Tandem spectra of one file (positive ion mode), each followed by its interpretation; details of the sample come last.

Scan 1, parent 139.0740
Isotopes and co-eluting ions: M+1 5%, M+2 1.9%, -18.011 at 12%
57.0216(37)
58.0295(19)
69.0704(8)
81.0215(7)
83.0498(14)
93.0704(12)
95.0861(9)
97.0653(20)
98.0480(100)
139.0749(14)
Small ions: 97.0653 C6H9O+, 93.0704 C7H9+, 83.0498 C5H7O+. tR 24.0 min. Energy setting: 30.

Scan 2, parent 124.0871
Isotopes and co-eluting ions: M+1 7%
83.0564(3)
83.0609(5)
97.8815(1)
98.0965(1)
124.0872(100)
Best ion formula, uncertain: C6H10N3+. A better scan would help confirm this. tR 24.0 min. Energy setting: 30.

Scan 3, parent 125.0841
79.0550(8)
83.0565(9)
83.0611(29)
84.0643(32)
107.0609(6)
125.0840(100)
Small ions: 83.0611 C4H7N2+. The spectrum may be mixed. tR 24.0 min. Energy setting: 30.

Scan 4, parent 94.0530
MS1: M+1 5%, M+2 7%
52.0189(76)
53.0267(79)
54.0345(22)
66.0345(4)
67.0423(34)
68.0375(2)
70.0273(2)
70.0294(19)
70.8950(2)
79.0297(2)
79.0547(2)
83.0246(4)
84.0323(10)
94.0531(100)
Precursor loses HCN to 67.0423. tR 24.0 min. Energy setting: 30.

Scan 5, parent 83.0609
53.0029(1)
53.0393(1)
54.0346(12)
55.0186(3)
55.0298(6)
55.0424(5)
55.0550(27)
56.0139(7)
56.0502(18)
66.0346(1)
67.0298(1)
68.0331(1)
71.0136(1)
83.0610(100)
Precursor loses HCN to 56.0502. Best ion formula, uncertain: C4H7N2+. The spectrum may be mixed. tR 24.0 min. Energy setting: 30.
Candidates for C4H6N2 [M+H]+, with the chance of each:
- Fomepizole, Cc1cn[nH]c1, p=31%
- propanimidoyl cyanide, CCC(=N)C#N, p=7%
- 4-methylimidazole, Cc1cnc[nH]1, p=6%
- 2-Methylimidazole, Cc1ncc[nH]1, p=5%
- something else, p=51%

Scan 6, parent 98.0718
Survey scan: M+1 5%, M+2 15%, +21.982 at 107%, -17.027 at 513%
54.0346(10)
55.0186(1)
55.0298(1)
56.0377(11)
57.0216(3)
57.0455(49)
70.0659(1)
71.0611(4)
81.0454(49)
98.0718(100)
Precursor loses NH3 to 81.0454. Small ions: 81.0454 C4H5N2+, 71.0611 C3H7N2+. tR 24.0 min. Energy setting: 30.

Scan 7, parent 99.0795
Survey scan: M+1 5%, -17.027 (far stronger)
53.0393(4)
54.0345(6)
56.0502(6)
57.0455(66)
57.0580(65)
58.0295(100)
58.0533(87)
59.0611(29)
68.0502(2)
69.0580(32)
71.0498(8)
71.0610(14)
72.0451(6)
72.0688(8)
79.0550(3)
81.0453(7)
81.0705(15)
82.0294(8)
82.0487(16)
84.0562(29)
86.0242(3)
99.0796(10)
Small ions: 84.0562 C3H6N3+, 81.0705 C6H9+, 71.0610 C3H7N2+. tR 24.0 min. Energy setting: 30.

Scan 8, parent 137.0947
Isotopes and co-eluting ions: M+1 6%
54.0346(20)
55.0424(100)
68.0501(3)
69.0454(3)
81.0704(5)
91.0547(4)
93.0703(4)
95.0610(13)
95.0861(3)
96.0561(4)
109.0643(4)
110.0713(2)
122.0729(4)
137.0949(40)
Small ions: 95.0610 C5H7N2+, 81.0704 C6H9+. tR 24.0 min. Energy setting: 30.

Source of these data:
Organism: Mus musculus
MS platform: Thermo Q Exactive HF-X Orbitrap
Method: HILIC positive mode
Material: Liver
Genotype: hepatic Pptc7 knockout
Treatment: fasting 18 h
Extract: acetonitrile/methanol/water 4/4/2
Project: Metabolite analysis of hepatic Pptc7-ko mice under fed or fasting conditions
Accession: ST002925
